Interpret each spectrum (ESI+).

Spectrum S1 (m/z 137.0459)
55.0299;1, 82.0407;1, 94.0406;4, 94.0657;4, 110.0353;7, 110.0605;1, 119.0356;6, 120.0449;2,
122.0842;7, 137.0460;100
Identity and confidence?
C5H5N4O+; most likely C5H4N4O as [M+H]+. No structure assigned. RT = 17 s.
Peaks:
  55.0299 = C2H3N2+
  82.0407 = C3H4N3+
  94.0406 = C4H4N3+
  110.0353 = C4H4N3O+
  119.0356 = C5H3N4+
  137.0460 = C5H5N4O+ (precursor)
Chance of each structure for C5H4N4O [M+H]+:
  Hypoxanthine, Oc1ncnc2nc[nH]c12 0.33
  Allopurinol, Oc1ncnc2n[nH]cc12 0.11
  9-hydroxypurine, On1cnc2cncnc21 0.03
  not listed 0.53

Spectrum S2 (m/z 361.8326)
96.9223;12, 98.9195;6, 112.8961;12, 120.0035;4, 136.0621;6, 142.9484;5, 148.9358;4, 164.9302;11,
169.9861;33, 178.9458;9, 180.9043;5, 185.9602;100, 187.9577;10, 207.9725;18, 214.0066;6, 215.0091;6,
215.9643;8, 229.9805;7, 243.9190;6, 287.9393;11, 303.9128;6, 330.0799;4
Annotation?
Likely inorganic or metal-containing ion. RT = 19 s

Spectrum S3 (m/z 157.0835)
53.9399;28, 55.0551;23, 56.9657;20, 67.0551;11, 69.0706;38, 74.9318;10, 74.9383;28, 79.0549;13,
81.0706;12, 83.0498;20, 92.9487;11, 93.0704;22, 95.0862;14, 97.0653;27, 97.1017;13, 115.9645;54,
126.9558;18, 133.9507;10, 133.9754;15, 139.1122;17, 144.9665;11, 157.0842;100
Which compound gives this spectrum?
Fragments with one fitting formula: 83.0498 C5H7O+. No formula scored well. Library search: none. RT = 41 s

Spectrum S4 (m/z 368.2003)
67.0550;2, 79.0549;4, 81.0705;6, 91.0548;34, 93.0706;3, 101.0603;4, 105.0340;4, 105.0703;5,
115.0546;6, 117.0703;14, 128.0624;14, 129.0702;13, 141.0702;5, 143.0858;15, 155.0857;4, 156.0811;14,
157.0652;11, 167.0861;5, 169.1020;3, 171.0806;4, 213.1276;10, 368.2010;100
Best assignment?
Tentative composition C26H26NO+. RT = 160 s.
Peaks:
  67.0550 = C5H7+
  79.0549 = C6H7+
  81.0705 = C6H9+
  91.0548 = C7H7+
  93.0706 = C7H9+
  105.0340 = C7H5O+
  105.0703 = C8H9+
  115.0546 = C9H7+
  117.0703 = C9H9+
  128.0624 = C10H8+•
  129.0702 = C10H9+
  141.0702 = C11H9+
  143.0858 = C11H11+
  155.0857 = C12H11+
  156.0811 = C11H10N+
  157.0652 = C11H9O+
  167.0861 = C13H11+
  169.1020 = C13H13+
  171.0806 = C12H11O+
  213.1276 = C15H17O+
  368.2010 = C26H26NO+ (precursor)

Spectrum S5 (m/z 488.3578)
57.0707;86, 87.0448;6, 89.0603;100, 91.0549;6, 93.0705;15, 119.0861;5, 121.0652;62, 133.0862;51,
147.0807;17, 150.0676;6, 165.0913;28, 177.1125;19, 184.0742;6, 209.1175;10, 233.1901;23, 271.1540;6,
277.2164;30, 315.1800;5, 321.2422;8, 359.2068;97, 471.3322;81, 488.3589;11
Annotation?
Likely CC(C)(C)CC(C)(C)c1ccc(OCCOCCOCCOCCOCCOCCO)cc1 (C26H46O7, [M+NH4]+). RT = 181 s.
Peaks:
  57.0707 = C4H9+ (*C(C)(C)C)
  87.0448 = C4H7O2+
  91.0549 = C7H7+
  93.0705 = C7H9+
  119.0861 = C9H11+
  121.0652 = C8H9O+
  147.0807 = C10H11O+
  165.0913 = C10H13O2+
  209.1175 = C12H17O3+
  233.1901 = C16H25O+ (*CCOc1ccc(C(C)(C)CC(C)(C)C)cc1)
  271.1540 = C14H23O5+
  359.2068 = C18H31O7+ (*c1ccc(OCCOCCOCCOCCOCCOCCO)cc1)
  471.3322 = C26H47O7+
  488.3589 = C26H50NO7+ (precursor)
Chance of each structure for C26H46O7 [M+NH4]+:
  CC(C)(C)CC(C)(C)c1ccc(OCCOCCOCCOCCOCCOCCO)cc1 0.78
  not listed 0.22

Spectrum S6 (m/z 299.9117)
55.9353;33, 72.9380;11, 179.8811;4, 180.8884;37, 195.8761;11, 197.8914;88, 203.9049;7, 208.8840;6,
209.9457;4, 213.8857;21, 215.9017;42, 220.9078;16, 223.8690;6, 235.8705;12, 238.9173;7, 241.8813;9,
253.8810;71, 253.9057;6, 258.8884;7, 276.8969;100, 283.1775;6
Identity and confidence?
Likely inorganic or metal-containing ion. RT = 360 s

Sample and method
Sample origin: Mus musculus
Instrument: Q Exactive Plus
Latitude and longitude as deposited: 35.19 N, 97.44 W
Health: influenza
Material: lung tissue
Extract: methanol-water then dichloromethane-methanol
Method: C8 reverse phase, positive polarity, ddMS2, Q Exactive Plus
Treatment: influenza A virus infection
Dataset: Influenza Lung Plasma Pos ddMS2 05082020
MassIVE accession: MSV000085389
